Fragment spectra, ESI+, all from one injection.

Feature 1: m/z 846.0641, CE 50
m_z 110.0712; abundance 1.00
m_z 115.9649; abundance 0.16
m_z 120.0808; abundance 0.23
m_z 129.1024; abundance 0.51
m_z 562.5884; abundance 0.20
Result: Not annotated. The spectrum may be mixed. RT = 973 s

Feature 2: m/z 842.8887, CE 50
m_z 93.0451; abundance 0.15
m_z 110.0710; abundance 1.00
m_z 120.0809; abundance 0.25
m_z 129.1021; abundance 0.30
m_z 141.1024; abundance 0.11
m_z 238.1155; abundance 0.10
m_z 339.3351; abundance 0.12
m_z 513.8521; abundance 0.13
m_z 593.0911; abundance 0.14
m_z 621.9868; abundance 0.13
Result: No confident match or formula. The spectrum may be mixed. RT = 973 s

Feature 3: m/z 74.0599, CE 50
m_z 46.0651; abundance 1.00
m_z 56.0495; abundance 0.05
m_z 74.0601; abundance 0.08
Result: Precursor loses CO to 46.0651. [M+H]+ of C3H7NO; best candidate, uncertain: Dimethylformamide, CN(C)C=O. The spectrum may be mixed. RT = 974 s.
Possible structures for C3H7NO [M+H]+ (probability): Dimethylformamide, CN(C)C=O, p=0.53 | N-Methylacetamide, CNC(C)=O, p=0.13 | Aminoacetone, CC(=O)CN, p=0.04 | Propanamide, CCC(N)=O, p=0.03 | none of these, p=0.27

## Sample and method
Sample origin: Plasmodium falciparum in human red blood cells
Instrument: Thermo Orbitrap Exploris 240
Health: infected
Time: 8 h
Strain: PfD7-GFP
Material: red blood cells
Dose: 41 µM
Run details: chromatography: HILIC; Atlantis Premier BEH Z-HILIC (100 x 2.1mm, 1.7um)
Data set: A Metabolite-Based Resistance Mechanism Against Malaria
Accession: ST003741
